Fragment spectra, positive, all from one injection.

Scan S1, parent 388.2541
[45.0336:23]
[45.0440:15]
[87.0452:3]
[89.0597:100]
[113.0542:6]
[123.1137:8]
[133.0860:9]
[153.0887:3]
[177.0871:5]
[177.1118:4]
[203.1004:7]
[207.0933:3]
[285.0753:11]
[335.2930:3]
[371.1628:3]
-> By mass alone: 133.0860 C6H13O3+, 89.0597 C4H9O2+, 45.0336 C2H5O+. Possible markers: 89.0597 (polyethylene glycol unit). Retention time: 6809 s.

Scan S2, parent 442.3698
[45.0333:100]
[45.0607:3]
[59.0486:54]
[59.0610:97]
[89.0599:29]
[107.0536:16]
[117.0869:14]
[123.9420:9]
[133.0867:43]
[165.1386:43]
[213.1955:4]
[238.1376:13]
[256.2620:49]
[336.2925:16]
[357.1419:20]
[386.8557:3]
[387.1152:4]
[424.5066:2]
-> By mass alone: 165.1386 C10H17N2+, 89.0599 C4H9O2+, 59.0610 C2H7N2+, 59.0486 C3H7O+, 45.0333 C2H5O+. Possible markers: 89.0599 (polyethylene glycol unit). Retention time: 6827 s.

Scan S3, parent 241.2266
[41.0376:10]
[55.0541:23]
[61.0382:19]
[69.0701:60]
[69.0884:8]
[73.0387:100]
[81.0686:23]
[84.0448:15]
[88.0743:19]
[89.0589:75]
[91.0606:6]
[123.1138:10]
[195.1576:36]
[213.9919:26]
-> Ion formula probably C14H29N2O+. Retention time: 6829 s.
Peak formulas, by exact mass: 84.0448 = C4H6NO+; 73.0387 = C2H5N2O+; 69.0701 = C5H9+; 55.0541 = C4H7+; 41.0376 = C3H5+

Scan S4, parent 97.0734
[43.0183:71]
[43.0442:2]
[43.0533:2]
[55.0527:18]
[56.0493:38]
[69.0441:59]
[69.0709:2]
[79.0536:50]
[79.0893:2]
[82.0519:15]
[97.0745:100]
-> By mass alone: 69.0441 C3H5N2+. Retention time: 6837 s.

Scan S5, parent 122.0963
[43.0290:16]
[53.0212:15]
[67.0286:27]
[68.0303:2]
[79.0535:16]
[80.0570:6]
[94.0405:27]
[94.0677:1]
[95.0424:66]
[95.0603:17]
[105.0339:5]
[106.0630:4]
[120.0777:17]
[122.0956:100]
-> The ion is C8H12N+. Retention time: 6852 s.

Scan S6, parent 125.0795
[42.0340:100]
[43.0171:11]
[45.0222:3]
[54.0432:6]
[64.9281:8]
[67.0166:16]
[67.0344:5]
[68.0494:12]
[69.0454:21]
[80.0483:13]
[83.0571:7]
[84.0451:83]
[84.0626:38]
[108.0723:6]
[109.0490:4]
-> By mass alone: 42.0340 C2H4N+. Retention time: 6853 s.

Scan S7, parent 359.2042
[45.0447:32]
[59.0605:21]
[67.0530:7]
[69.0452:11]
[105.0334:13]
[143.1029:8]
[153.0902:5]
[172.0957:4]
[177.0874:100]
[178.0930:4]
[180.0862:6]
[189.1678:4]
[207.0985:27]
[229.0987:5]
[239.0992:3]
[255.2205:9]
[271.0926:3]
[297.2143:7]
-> By mass alone: 69.0452 C3H5N2+, 59.0605 C2H7N2+. Retention time: 6857 s.

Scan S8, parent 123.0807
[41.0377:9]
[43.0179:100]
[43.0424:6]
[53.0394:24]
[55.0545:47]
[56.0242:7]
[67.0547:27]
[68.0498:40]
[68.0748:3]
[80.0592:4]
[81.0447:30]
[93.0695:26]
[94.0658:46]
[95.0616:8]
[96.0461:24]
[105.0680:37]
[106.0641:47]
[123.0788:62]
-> Precursor loses CH2O to 93.0695. By mass alone: 93.0695 C7H9+, 81.0447 C4H5N2+, 68.0498 C4H6N+, 67.0547 C5H7+, 55.0545 C4H7+, 43.0179 C2H3O+. Retention time: 6862 s.

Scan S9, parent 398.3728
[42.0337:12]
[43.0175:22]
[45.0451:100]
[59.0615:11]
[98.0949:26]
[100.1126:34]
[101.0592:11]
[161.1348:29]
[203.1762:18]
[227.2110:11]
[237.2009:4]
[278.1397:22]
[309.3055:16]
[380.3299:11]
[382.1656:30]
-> By mass alone: 101.0592 C5H9O2+, 100.1126 C6H14N+, 43.0175 C2H3O+, 42.0337 C2H4N+. Retention time: 6880 s.

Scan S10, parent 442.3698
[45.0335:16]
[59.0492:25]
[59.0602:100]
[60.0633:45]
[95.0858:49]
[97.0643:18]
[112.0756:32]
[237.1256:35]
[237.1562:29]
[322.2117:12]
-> By mass alone: 112.0756 C6H10NO+, 95.0858 C7H11+, 59.0602 C2H7N2+, 59.0492 C3H7O+, 45.0335 C2H5O+. Retention time: 6888 s.

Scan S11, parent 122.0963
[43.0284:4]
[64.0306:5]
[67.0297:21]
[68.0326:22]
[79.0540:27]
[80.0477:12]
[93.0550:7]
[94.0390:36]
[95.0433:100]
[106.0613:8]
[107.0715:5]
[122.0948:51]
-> The ion is C8H12N+. A better scan would help confirm this. Retention time: 6894 s.

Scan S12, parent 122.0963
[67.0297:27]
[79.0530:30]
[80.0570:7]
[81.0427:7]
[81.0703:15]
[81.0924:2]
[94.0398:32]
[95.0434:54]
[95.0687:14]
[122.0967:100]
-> The ion is C8H12N+. A better scan would help confirm this. Retention time: 6957 s.

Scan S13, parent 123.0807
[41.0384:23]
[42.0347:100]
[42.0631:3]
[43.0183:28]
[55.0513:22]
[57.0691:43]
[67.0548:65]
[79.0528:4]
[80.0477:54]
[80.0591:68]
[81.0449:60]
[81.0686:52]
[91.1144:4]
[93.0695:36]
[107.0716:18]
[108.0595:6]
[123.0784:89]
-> Precursor loses CH2O to 93.0695. By mass alone: 93.0695 C7H9+, 81.0449 C4H5N2+, 67.0548 C5H7+, 43.0183 C2H3O+, 41.0384 C3H5+. Retention time: 6969 s.

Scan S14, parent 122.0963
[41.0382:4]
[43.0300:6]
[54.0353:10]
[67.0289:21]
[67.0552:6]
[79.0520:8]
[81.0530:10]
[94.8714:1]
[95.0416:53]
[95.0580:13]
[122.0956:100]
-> Ion formula probably C8H12N+. The call may need more than this one scan. Retention time: 6992 s.

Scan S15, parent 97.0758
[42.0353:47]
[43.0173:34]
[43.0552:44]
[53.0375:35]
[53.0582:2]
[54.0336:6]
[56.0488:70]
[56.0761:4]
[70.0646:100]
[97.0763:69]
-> Precursor loses HCN to 70.0646. By mass alone: 70.0646 C4H8N+, 56.0488 C3H6N+, 54.0336 C3H4N+. Possible markers: 70.0646 (proline immonium). Retention time: 7012 s.

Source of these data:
Sample origin: Homo sapiens
Instrument: 6545 Q-TOF LC/MS
Run details: dose: 10 uL injection
Project: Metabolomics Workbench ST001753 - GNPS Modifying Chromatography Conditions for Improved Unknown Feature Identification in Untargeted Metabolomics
Tags: GNPS
MassIVE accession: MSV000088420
